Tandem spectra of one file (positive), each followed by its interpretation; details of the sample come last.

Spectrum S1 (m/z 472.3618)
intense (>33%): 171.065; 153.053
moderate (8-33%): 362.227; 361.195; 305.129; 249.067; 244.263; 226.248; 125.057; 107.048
Best ion formula, uncertain: C26H50NO6+. This scan alone may not settle the call. Estimated probability 0.66. Eluted at 9.1 min.
Peak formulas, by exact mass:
  107.048 C7H7O+
  153.053 C8H9O3+
  171.065 C8H11O4+
  244.263 C15H34NO+

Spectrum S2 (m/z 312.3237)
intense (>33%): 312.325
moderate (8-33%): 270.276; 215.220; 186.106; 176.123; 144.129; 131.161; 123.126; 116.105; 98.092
Best ion formula, uncertain: C20H42NO+. This scan alone may not settle the call. Some main peaks are unassigned, so the spectrum may be mixed. Eluted at 9.1 min.

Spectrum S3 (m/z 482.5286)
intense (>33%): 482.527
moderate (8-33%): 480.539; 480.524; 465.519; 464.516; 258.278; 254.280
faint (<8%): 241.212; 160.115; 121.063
Not annotated. Eluted at 9.1 min.

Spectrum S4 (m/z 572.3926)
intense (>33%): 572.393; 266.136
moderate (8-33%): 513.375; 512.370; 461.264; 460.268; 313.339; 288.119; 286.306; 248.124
No annotation. Eluted at 9.2 min.

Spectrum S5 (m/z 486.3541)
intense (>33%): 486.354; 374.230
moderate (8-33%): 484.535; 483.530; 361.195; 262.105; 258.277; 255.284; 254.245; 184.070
No annotation. Eluted at 9.3 min.

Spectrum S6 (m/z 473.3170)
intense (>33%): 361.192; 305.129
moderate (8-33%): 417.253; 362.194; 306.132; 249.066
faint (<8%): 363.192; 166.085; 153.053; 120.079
Ion C29H46O3P+, likely [M+H]+ of C29H45O3P; structure open. Estimated probability 0.90. Eluted at 9.4 min.
Peak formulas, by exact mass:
  249.066 C13H14O3P+
  305.129 C17H22O3P+ loss of C12H24
  361.192 C21H30O3P+ loss of C8H16
  417.253 C25H38O3P+ loss of C4H8
Chance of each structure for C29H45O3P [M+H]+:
  CC(C)(C)c1ccc(OP(C)(=O)Oc2ccc(C(C)(C)C)cc2C(C)(C)C)c(C(C)(C)C)c1 (0.25)
  bis(2,4-ditert-butylphenyl) methyl phosphite, COP(Oc1ccc(C(C)(C)C)cc1C(C)(C)C)Oc1ccc(C(C)(C)C)cc1C(C)(C)C (0.14)
  Cc1cc(C(C)(C)C)c(OP(O)Oc2ccc(C(C)(C)C)cc2C(C)(C)C)c(C(C)(C)C)c1 (0.11)
  other (0.50)

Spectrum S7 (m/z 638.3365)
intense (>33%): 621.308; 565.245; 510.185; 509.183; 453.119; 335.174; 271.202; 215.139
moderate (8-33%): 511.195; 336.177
Best ion formula, uncertain: C33H54NO7P2+. Estimated probability 0.58. Eluted at 9.4 min.
Peak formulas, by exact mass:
  453.119 C21H27O7P2+ loss of C12H27N
  509.183 C25H35O7P2+ loss of C8H19N
  565.245 C29H43O7P2+ loss of C4H11N
  621.308 C33H51O7P2+ loss of NH3
Chance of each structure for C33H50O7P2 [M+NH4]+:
  CC(C)(C)c1ccc(OP2OCC3(CO2)COP(=O)(Oc2ccc(C(C)(C)C)cc2C(C)(C)C)OC3)c(C(C)(C)C)c1 (0.11)
  other (0.89)

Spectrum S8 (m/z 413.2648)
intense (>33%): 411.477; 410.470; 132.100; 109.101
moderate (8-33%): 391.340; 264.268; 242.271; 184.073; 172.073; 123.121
Best ion formula, uncertain: C24H38NaO4+. This scan alone may not settle the call. Some main peaks are unassigned, so the spectrum may be mixed. Eluted at 9.5 min.

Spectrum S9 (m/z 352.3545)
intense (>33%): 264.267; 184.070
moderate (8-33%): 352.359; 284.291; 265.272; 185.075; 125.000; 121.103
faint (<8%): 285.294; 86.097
Mass differences fit C5H8 to 284.291. Fragments with one fitting formula: 86.097 C5H12N+. Eluted at 9.6 min.

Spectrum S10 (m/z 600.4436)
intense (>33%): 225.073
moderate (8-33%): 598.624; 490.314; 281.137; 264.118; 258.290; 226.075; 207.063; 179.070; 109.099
Best ion formula, uncertain: C33H62NO8+. This scan alone may not settle the call. Some main peaks are unassigned, so the spectrum may be mixed. Eluted at 9.7 min.

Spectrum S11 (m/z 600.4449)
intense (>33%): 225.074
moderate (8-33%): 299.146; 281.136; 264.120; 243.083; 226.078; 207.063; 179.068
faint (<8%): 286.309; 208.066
Ion C33H62NO8+, likely [M+NH4]+ of C33H58O8; structure open. Estimated probability 0.77. Eluted at 9.8 min.
Peak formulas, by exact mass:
  207.063 C11H11O4+
  225.074 C11H13O5+
  264.120 C14H18NO4+
  281.136 C15H21O5+
  286.309 C18H40NO+
  299.146 C15H23O6+

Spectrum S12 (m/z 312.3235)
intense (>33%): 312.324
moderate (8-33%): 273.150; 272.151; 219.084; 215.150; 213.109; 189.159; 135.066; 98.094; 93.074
Best ion formula, uncertain: C20H42NO+. This scan alone may not settle the call. Eluted at 9.9 min.

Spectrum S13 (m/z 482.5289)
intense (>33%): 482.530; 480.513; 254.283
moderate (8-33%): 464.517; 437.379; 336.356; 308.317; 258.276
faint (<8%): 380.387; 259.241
Best ion formula, uncertain: C32H68NO+. This scan alone may not settle the call. Eluted at 10.2 min.

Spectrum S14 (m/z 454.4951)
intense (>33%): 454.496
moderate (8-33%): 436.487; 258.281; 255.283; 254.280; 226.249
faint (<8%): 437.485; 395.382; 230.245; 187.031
Best ion formula, uncertain: C30H64NO+. Eluted at 10.2 min.

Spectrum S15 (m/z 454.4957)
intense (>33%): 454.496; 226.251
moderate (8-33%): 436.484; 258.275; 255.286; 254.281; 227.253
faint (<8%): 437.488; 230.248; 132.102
Best ion formula, uncertain: C30H64NO+. Eluted at 10.2 min.

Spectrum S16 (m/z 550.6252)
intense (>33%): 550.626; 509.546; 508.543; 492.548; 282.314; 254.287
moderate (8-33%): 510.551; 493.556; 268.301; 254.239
Best ion formula, uncertain: C38H80N+. Some main peaks are unassigned, so the spectrum may be mixed. Eluted at 10.3 min.

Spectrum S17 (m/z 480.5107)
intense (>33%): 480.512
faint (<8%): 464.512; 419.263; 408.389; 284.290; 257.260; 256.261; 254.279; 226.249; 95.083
Best ion formula, uncertain: C32H66NO+. Eluted at 10.4 min.

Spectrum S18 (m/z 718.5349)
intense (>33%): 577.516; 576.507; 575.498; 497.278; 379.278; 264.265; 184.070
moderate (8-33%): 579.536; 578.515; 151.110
Best ion formula, uncertain: C39H77NO8P+. Eluted at 10.4 min.

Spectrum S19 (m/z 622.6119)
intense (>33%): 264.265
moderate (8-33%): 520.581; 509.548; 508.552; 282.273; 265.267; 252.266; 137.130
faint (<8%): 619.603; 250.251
Best ion formula, uncertain: C40H80NO3+. Some main peaks are unassigned, so the spectrum may be mixed. Eluted at 10.6 min.

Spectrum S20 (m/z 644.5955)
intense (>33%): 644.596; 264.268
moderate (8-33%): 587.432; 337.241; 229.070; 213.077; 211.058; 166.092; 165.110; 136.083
Best ion formula, uncertain: C40H79NNaO3+. Another ion of the same compound would help confirm this. Eluted at 10.6 min.

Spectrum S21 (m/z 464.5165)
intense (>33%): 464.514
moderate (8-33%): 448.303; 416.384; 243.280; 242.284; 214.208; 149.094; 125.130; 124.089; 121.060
Best ion formula, uncertain: C32H66N+. Some main peaks are unassigned, so the spectrum may be mixed. Eluted at 10.6 min.

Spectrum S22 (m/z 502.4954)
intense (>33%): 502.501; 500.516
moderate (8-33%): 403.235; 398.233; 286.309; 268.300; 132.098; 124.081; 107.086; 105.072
Fragments with one fitting formula: 107.086 C8H11+. Eluted at 10.7 min.

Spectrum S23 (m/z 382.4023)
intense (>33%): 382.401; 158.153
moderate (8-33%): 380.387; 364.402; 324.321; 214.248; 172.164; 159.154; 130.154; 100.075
Best ion formula, uncertain: C25H52NO+. Some main peaks are unassigned, so the spectrum may be mixed. Eluted at 10.7 min.

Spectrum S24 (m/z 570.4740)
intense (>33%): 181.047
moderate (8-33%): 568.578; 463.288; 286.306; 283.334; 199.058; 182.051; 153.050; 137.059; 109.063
Best ion formula, uncertain: C33H64NO6+. This scan alone may not settle the call. Some main peaks are unassigned, so the spectrum may be mixed. Eluted at 10.8 min.

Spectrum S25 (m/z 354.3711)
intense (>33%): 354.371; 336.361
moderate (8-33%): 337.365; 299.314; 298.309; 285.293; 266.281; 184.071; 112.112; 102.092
Mass differences fit H2O to 336.361, C4H8 to 298.309. Formula candidates: C23H48NO+ (score 0.91, explains 45%). Top candidate: [M+H]+ of C23H47NO. Under C23H48NO+: peaks explained: 336.361 C23H46N+, 298.309 C19H40NO+, 266.281 C18H36N+, 112.112 C7H14N+, 102.092 C5H12NO+. Eluted at 10.8 min.

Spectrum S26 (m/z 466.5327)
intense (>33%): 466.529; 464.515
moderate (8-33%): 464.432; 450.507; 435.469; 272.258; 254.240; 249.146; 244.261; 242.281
Best ion formula, uncertain: C32H68N+. Eluted at 10.8 min.

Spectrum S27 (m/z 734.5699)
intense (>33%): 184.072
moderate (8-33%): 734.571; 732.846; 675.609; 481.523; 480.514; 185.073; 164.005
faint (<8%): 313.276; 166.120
Best ion formula, uncertain: C40H81NO8P+. Estimated probability 0.60. Eluted at 10.8 min.
Peak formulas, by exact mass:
  480.514 C32H66NO+
  734.571 C40H81NO8P+ precursor

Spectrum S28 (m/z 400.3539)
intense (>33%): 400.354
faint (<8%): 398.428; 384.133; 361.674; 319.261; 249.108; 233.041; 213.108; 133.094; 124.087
Best ion formula, uncertain: C27H46NO+. This scan alone may not settle the call. Eluted at 10.9 min.

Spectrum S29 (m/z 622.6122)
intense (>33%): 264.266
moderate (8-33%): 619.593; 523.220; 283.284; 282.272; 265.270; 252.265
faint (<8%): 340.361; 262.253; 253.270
Ion C40H80NO3+, likely [M+H]+ of C40H79NO3; structure open. Estimated probability 0.98. Eluted at 11.0 min.
Peak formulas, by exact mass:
  262.253 C18H32N+
  264.266 C18H34N+

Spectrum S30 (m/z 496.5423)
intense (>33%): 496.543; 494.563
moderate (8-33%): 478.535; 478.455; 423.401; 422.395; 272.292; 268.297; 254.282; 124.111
Best ion formula, uncertain: C33H70NO+. Eluted at 11.1 min.

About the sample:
Species: Homo sapiens
MS platform: maXis
Material: cystic fibrosis sputum
Clinical group: cystic fibrosis
Dose: pH 8
Treatment: culture in medium at set pH
Project: WinCF pH Experiment Dec 2015
Tags: Cystic Fibrosis
